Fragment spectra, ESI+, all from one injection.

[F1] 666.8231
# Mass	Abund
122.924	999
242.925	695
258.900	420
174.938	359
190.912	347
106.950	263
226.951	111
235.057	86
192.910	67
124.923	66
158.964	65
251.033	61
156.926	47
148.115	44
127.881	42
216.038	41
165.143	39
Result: Likely inorganic or metal-containing ion. Retention time: 93 s.

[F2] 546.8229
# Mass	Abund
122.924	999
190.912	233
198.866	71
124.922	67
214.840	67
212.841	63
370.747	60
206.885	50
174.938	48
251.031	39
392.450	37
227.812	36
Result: Likely inorganic or metal-containing ion. Retention time: 96 s.

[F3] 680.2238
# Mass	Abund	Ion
162.076	999	C6H12NO4+
144.066	126	C6H10NO3+
324.130	100
288.108	63
306.116	46	C12H20NO8+
233.937	35
204.087	34
Result: Ion formula probably C24H42NO21+. Retention time: 91 s.

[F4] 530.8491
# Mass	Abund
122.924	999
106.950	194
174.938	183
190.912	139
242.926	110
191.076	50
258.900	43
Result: Likely inorganic or metal-containing ion. Retention time: 93 s.

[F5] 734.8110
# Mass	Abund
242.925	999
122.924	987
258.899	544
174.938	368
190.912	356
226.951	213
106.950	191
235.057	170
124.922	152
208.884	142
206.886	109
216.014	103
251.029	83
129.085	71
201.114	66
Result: Probably not a sample metabolite as such: salt cluster ion, C10O10F15Na4K2+. Retention time: 94 s.

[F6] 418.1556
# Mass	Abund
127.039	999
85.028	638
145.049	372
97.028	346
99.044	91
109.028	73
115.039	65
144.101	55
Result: Small ions: 145.049 C6H9O4+, 127.039 C6H7O3+, 115.039 C5H7O3+, 109.028 C6H5O2+, 99.044 C5H7O2+, 97.028 C5H5O2+, 85.028 C4H5O2+. Retention time: 103 s.

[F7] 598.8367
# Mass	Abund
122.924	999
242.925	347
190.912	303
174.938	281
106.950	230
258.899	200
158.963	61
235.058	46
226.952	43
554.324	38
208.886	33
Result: Likely inorganic or metal-containing ion. Retention time: 94 s.

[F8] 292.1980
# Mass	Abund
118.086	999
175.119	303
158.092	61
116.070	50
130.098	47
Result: Small ions: 118.086 C5H12NO2+, 116.070 C5H10NO2+. Retention time: 92 s.

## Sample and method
Sample origin: Sorghum bicolor
Acquired on: Orbitrap Fusion
Preparation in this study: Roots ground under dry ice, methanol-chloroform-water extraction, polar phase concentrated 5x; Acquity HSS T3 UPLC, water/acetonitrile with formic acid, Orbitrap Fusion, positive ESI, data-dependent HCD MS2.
Material: root
Strain: accession PI29
Method: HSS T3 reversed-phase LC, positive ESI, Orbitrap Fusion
Dataset: Sorghum Root Metabolomics
Keywords: Sorghum, root, plant
MassIVE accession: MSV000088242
